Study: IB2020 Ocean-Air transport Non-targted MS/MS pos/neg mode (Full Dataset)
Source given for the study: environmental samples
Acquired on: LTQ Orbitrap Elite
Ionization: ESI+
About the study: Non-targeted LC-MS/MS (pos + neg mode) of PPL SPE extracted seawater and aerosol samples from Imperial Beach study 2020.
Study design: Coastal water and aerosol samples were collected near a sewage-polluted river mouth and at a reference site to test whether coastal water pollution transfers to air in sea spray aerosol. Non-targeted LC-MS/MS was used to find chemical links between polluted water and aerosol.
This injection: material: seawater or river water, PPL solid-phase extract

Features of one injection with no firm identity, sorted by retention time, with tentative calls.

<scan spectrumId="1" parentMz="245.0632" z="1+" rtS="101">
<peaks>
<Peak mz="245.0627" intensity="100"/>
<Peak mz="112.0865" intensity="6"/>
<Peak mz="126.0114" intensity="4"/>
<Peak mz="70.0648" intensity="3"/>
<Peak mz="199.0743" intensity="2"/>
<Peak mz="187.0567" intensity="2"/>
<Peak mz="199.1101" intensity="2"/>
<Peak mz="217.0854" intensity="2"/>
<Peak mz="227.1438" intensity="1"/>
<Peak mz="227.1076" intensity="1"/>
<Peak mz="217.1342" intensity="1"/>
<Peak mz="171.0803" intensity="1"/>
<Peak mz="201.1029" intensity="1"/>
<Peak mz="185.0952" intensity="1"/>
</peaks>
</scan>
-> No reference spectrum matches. Formula: undetermined. By mass alone: 70.0648 C4H8N+. Commonly read as 70.0648 (proline immonium), though other structures fit.

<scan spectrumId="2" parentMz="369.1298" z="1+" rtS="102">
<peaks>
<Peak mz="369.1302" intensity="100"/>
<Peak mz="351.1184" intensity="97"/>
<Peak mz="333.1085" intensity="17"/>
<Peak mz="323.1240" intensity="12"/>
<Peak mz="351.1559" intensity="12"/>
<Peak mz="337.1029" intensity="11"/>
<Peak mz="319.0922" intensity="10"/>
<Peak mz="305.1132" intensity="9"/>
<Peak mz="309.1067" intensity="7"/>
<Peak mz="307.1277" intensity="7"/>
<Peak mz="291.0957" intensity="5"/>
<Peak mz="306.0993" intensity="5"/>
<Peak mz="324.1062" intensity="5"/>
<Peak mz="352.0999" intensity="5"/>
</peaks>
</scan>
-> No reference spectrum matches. Formula: undetermined. Precursor loses H2O to 351.1184, CH4O to 337.1029, 2 H2O to 333.1085, CH2O2 to 323.1240.

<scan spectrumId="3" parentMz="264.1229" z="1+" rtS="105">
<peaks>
<Peak mz="264.1218" intensity="100" ion="precursor"/>
<Peak mz="246.1115" intensity="13" ion="C14H16NO3+ (H2O lost)"/>
<Peak mz="218.1159" intensity="2" ion="C13H16NO2+ (CH2O2 lost)"/>
<Peak mz="218.0783" intensity="1"/>
<Peak mz="246.0770" intensity="1"/>
<Peak mz="222.1103" intensity="1"/>
<Peak mz="236.0903" intensity="1" ion="C12H14NO4+ (C2H4 lost)"/>
<Peak mz="85.0292" intensity="1"/>
<Peak mz="235.9561" intensity="1"/>
<Peak mz="246.1489" intensity="1"/>
<Peak mz="204.0990" intensity="1"/>
<Peak mz="204.0656" intensity="1" ion="C11H10NO3+ (C3H8O lost)"/>
<Peak mz="205.0521" intensity="1"/>
<Peak mz="247.1080" intensity="1"/>
</peaks>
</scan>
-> Tentative composition C14H18NO4+. This ion alone may not settle the call. Confidence 0.82.

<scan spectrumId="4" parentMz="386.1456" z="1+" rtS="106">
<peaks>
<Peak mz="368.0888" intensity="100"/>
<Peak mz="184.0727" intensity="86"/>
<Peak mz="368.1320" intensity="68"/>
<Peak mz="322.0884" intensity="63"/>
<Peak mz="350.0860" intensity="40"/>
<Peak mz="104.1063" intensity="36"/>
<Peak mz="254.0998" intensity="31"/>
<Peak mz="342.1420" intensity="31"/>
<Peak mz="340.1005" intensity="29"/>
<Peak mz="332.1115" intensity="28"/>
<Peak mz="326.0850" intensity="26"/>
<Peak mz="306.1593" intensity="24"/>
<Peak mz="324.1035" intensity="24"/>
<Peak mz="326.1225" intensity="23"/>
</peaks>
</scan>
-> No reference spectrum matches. Formula: undetermined. Precursor loses C2H4O2 to 326.1225. By mass alone: 104.1063 C5H14NO+. Commonly read as 104.1063 (choline), though other structures fit.

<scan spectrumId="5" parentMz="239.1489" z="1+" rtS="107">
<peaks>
<Peak mz="89.0592" intensity="100" ion="C4H9O2+"/>
<Peak mz="133.0854" intensity="66" ion="C6H13O3+"/>
<Peak mz="221.1282" intensity="19"/>
<Peak mz="221.0921" intensity="11"/>
<Peak mz="193.1036" intensity="9"/>
<Peak mz="211.1429" intensity="8"/>
<Peak mz="177.1118" intensity="7" ion="C8H17O4+ (C2H6O2 lost)"/>
<Peak mz="107.0698" intensity="7" ion="C4H11O3+"/>
<Peak mz="151.0955" intensity="7" ion="C6H15O4+ (C4H8O2 lost)"/>
<Peak mz="195.1241" intensity="5"/>
<Peak mz="193.1327" intensity="5"/>
</peaks>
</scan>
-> [M+H]+ of C10H22O6, probably pentaethylene glycol, OCCOCCOCCOCCOCCO. Confidence 0.76.
Structure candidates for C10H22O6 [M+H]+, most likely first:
- 0.76 pentaethylene glycol, OCCOCCOCCOCCOCCO
- 0.24 other

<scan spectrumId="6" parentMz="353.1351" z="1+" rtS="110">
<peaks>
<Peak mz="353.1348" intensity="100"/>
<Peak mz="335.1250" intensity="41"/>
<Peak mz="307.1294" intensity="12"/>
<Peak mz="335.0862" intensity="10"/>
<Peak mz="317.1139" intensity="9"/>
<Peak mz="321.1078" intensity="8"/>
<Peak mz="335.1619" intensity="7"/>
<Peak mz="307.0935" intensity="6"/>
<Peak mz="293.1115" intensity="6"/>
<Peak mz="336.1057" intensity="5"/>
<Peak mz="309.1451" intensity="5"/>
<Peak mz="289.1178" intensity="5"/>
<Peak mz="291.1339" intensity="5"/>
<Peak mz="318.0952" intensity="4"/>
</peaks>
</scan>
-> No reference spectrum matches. Candidate ion formulas, none certain: C19H22NaO5+ (score 0.56, explains 60%). Top candidate: [M+Na]+ of C19H22O5. Under C19H22NaO5+: fragment formulas: 335.1250 C19H20NaO4+, 321.1078 C18H18NaO4+, 309.1451 C18H22NaO3+, 307.1294 C18H20NaO3+, 307.0935 C17H16NaO4+, 291.1339 C18H20NaO2+. Precursor loses CH4O to 321.1078, 2 H2O to 317.1139, CO2 to 309.1451, CH2O2 to 307.1294.

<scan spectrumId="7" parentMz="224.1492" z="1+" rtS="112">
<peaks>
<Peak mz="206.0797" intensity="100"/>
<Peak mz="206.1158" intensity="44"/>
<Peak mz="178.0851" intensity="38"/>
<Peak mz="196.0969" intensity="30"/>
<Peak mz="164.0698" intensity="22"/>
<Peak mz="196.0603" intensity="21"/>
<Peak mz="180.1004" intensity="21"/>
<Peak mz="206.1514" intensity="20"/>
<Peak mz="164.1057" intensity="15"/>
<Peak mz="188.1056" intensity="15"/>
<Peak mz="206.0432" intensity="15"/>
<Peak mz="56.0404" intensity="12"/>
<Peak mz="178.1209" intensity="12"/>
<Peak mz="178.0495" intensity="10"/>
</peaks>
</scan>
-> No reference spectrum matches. Formula: undetermined.

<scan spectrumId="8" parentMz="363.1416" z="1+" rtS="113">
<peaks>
<Peak mz="89.0592" intensity="100" ion="C4H9O2+"/>
<Peak mz="124.9994" intensity="92" ion="C2H6O4P+"/>
<Peak mz="133.0854" intensity="82" ion="C6H13O3+"/>
<Peak mz="169.0255" intensity="73" ion="C4H10O5P+"/>
<Peak mz="177.1115" intensity="22" ion="C8H17O4+"/>
<Peak mz="213.0517" intensity="18" ion="C6H14O6P+"/>
<Peak mz="257.0773" intensity="17" ion="C8H18O7P+"/>
<Peak mz="345.1078" intensity="16"/>
<Peak mz="231.0622" intensity="10" ion="C6H16O7P+"/>
<Peak mz="345.1444" intensity="10"/>
<Peak mz="317.1125" intensity="9"/>
<Peak mz="319.1199" intensity="7"/>
<Peak mz="107.0700" intensity="7" ion="C4H11O3+"/>
<Peak mz="187.0363" intensity="7" ion="C4H12O6P+"/>
</peaks>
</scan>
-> [M+H]+ of C12H27O10P; best candidate, uncertain: hexaethylene glycol monophosphate, O=P(O)(O)OCCOCCOCCOCCOCCOCCO. Confidence 0.65.
Structure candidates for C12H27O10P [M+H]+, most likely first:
- 0.65 hexaethylene glycol monophosphate, O=P(O)(O)OCCOCCOCCOCCOCCOCCO
- 0.11 bis[2-[2-(2-hydroxyethoxy)ethoxy]ethyl] hydrogen phosphate, O=P(O)(OCCOCCOCCO)OCCOCCOCCO
- 0.24 other
